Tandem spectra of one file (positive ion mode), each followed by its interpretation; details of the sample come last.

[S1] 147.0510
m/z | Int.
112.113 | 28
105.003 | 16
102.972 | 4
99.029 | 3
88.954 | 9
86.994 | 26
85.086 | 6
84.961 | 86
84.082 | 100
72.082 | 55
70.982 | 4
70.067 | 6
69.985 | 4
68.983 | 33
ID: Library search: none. No formula scored well. Neutral losses: C3H6 to 105.003. RT = 14 s

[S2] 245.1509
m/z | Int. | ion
245.152 | 100 | C11H21N2O4+ (precursor)
229.154 | 9 | 
173.041 | 9 | 
172.098 | 10 | C8H14NO3+ (C3H7NO lost)
158.082 | 7 | C7H12NO3+ (C4H9NO lost)
154.087 | 7 | C8H12NO2+ (C3H9NO2 lost)
140.072 | 13 | C7H10NO2+
114.057 | 17 | C5H8NO2+
112.114 | 12 | C7H14N+
100.076 | 12 | C5H10NO+
98.977 | 6 | 
84.960 | 13 | 
84.082 | 22 | C5H10N+
70.066 | 14 | C4H8N+
ID: Best ion formula, uncertain: C11H21N2O4+. A better scan would help confirm this. RT = 20 s

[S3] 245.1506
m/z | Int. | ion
245.150 | 100 | C11H21N2O4+ (precursor)
193.003 | 3 | 
174.992 | 5 | 
158.081 | 10 | C7H12NO3+ (C4H9NO lost)
156.981 | 11 | 
140.071 | 13 | C7H10NO2+
138.970 | 3 | 
128.986 | 2 | 
116.071 | 5 | C5H10NO2+
114.056 | 16 | C5H8NO2+
110.977 | 5 | 
100.077 | 10 | C5H10NO+
84.045 | 3 | C4H6NO+
70.066 | 10 | C4H8N+
ID: Composition C11H21N2O4+; not identified further. A better scan would help confirm this. RT = 24 s

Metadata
Source: Acinonyx jubatus
Acquired on: maXis
Treatment: original diet (Special Beef)
Method: C18 positive ESI maXis
Health: healthy
Material: feces
Dataset: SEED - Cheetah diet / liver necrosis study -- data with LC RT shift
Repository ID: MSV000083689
